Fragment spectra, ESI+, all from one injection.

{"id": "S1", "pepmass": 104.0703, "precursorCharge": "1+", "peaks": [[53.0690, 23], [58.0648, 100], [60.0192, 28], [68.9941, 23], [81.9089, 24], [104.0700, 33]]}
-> Mass differences fit CH2O2 to 58.0648. Likely formula C4H9NO2 ([M+H]+, ion C4H10NO2+). Class: Carboxylic acids and derivatives. Estimated probability 0.75. Retention 9.1 min. Collision energy 35.
Possible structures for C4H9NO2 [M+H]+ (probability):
N-Ethylglycine, CCNCC(=O)O: 0.34
Dimethylglycine, CN(C)CC(=O)O: 0.10
3-amino-1-hydroxybutan-2-one, CC(N)C(=O)CO: 0.06
Methyl L-alaninate, COC(=O)C(C)N: 0.04
none of these: 0.46

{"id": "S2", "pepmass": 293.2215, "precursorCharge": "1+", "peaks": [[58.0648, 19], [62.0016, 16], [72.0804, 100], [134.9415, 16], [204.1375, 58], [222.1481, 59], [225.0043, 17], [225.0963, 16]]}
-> Ion formula probably C17H29N2O2+. Estimated probability 0.81. Retention 8.9 min. Collision energy 35.

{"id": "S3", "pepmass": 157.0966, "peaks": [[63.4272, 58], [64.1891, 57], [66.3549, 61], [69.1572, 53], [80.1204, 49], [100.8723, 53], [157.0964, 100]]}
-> Ion formula C7H13N2O2+; adduct and structure open. A better scan would help confirm this. Some main peaks are unassigned, so the spectrum may be mixed. Retention 8.9 min. Collision energy 35.

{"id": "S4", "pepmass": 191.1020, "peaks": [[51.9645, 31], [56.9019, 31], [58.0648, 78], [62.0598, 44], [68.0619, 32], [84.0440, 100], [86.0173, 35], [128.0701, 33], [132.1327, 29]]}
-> Mass differences fit C5H7NO3 to 62.0598. Likely formula C7H14N2O4 ([M+H]+, ion C7H15N2O4+). Class: Carboxylic acids and derivatives. Estimated probability 0.82. Retention 10.6 min. Collision energy 35.
Possible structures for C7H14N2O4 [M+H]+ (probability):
n5-(2-hydroxyethyl)-l-glutamine, NC(CCC(=O)NCCO)C(=O)O: 0.14
2-amino-5-(2-aminoethoxy)-5-oxopentanoic acid, NCCOC(=O)CCC(N)C(=O)O: 0.09
none of these: 0.77

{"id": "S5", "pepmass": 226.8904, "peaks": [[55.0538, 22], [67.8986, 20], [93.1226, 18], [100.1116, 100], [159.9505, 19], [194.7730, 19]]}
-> No confident match or formula. The spectrum may be mixed. Retention 13.5 min. Collision energy 35.

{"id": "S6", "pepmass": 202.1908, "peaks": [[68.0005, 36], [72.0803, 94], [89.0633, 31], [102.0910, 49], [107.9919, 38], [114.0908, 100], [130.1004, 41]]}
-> Ion formula probably C10H24N3O+. The call may need more than this one scan. Estimated probability 0.82. The spectrum may be mixed. Retention 10.4 min. Collision energy 35.
Possible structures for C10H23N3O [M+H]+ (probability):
N-[4-(4-aminobutylamino)butyl]acetamide, CC(=O)NCCCCNCCCCN: 0.13
N-[3-(4-aminobutylamino)propyl]propanamide, CCC(=O)NCCCNCCCCN (in silico): 0.07
none of these: 0.80

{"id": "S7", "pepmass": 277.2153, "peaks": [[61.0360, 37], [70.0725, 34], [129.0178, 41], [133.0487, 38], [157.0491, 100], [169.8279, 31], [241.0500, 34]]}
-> Ion formula probably C18H29O2+. Possibly formed in the source. Some main peaks are unassigned, so the spectrum may be mixed. The spectrum may be mixed. Retention 12.1 min. Collision energy 35.

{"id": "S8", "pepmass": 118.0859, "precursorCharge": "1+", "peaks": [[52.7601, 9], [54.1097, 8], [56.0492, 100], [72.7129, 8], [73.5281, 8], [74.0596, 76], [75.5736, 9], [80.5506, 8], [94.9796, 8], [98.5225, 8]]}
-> Fragment formulas: 74.0596 C3H8NO+, 56.0492 C3H6N+. Ion formula C5H12NO2+; adduct and structure open. Estimated probability 0.99. Retention 10.4 min. Collision energy 35.

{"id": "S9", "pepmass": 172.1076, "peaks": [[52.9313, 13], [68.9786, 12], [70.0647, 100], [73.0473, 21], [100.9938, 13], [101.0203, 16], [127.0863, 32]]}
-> Mass differences fit CH3NO to 127.0863. Likely formula C7H13N3O2 ([M+H]+, ion C7H14N3O2+). Estimated probability 0.90. The spectrum may be mixed. Retention 9.4 min. Collision energy 35.
Possible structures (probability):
8-amino-[1,4]diazonane-2,5-dione, NC1CCCNC(=O)CNC1=O as [M+H]+: 0.20
Cyclo-prolylglycine, O=C1NCC(=O)N2CCCC12 as [M+NH4]+: 0.13
3-(3-aminopropyl)piperazine-2,5-dione, NCCCC1NC(=O)CNC1=O as [M+H]+: 0.10
none of these: 0.57

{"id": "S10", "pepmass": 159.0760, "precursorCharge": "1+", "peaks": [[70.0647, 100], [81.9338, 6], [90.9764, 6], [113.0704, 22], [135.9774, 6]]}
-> Mass differences fit CH2O2 to 113.0704. Assigned ions: 113.0704 C5H9N2O+, 70.0647 C4H8N+. Likely formula C6H10N2O3 ([M+H]+, ion C6H11N2O3+). Class: Carboxylic acids and derivatives. Estimated probability 0.83. Retention 10.9 min. Collision energy 35.

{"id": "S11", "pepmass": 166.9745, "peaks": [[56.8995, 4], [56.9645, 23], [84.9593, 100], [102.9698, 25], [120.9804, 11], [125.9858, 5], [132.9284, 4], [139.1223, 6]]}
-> Reads as inorganic or metal-containing ion. Estimated probability 0.80. The spectrum may be mixed. Retention 8.8 min. Collision energy 35.

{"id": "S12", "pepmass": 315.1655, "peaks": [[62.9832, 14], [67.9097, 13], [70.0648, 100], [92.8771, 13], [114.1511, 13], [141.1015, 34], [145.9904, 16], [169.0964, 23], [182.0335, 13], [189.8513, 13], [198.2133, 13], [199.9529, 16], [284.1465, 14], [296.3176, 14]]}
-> Likely formula C13H22N4O5 ([M+H]+, ion C13H23N4O5+). Class: Polypeptides. A better scan would help confirm this. Estimated probability 0.93. Retention 9.8 min. Collision energy 35.
Possible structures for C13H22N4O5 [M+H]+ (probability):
CC(N)C(=O)NCC(=O)N1CCCC1C(=O)NC(C)C(=O)O (in silico): 0.19
none of these: 0.81

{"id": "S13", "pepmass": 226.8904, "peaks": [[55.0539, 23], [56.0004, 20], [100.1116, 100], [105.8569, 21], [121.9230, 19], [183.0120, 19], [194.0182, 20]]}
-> Not annotated. The spectrum may be mixed. Retention 12.9 min. Collision energy 35.

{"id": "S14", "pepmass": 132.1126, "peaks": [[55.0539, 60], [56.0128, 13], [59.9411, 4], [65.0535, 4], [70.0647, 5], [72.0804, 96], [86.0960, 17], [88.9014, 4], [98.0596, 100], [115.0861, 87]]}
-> Mass differences fit NH3 to 115.0861. Ion formula C5H14N3O+; adduct and structure open. Class: Carboximidic acids and derivatives. Estimated probability 1.00. Retention 9.1 min. Collision energy 35.

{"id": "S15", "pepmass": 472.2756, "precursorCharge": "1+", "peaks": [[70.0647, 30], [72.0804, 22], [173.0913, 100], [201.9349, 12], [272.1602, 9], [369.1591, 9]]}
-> Likely formula C21H37N5O7 ([M+H]+, ion C21H38N5O7+). Class: Polypeptides. A better scan would help confirm this. Estimated probability 0.92. Retention 9.4 min. Collision energy 35.
Possible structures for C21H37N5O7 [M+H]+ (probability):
CC(C)C(NC(=O)C(N)C(C)O)C(=O)NC(C(=O)N1CCCC1C(=O)NCC(=O)O)C(C)C: 0.05
CC(C)C(N)C(=O)NC(C(=O)NC(C(=O)N1CCCC1C(=O)NCC(=O)O)C(C)C)C(C)O (in silico): 0.04
CCC(C)C(N)C(=O)NC(CO)C(=O)NC(C(=O)N1CCCC1C(=O)NCC(=O)O)C(C)C (in silico): 0.04
none of these: 0.87

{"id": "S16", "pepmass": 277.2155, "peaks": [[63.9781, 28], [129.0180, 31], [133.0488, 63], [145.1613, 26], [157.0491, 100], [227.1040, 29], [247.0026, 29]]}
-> Ion formula probably C18H29O2+. This ion alone may not settle the call. Some main peaks are unassigned, so the spectrum may be mixed. Retention 10.2 min. Collision energy 35.

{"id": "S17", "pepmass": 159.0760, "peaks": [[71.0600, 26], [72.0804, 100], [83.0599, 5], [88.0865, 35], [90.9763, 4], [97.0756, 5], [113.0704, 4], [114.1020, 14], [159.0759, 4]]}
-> Likely formula C6H10N2O3 ([M+H]+, ion C6H11N2O3+). Estimated probability 0.71. The spectrum may be mixed. Retention 10.2 min. Collision energy 35.

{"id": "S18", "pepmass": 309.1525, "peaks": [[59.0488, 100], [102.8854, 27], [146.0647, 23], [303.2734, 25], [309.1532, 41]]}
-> Likely formula C12H22N4O4 ([M+Na]+, ion C12H22N4NaO4+). A better scan would help confirm this. Estimated probability 0.79. The spectrum may be mixed. Retention 9.0 min. Collision energy 35.

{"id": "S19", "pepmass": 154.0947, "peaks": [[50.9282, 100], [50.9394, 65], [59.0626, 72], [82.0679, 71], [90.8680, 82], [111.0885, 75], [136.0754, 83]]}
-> Mass differences fit HNCO to 111.0885. Ion formula C5H13N3NaO+; adduct and structure open. This ion alone may not settle the call. Some main peaks are unassigned, so the spectrum may be mixed. Retention 9.2 min. Collision energy 35.

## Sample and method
Sample origin: Homo sapiens
MS platform: Obitrap ID-X Tribrid
Run details: clinical group: deceased body donor; method: HILIC, positive ESI, metabolomics; time: 872 days post-mortem; material: tibial bone; decomposition stage: Skeletonised
Project: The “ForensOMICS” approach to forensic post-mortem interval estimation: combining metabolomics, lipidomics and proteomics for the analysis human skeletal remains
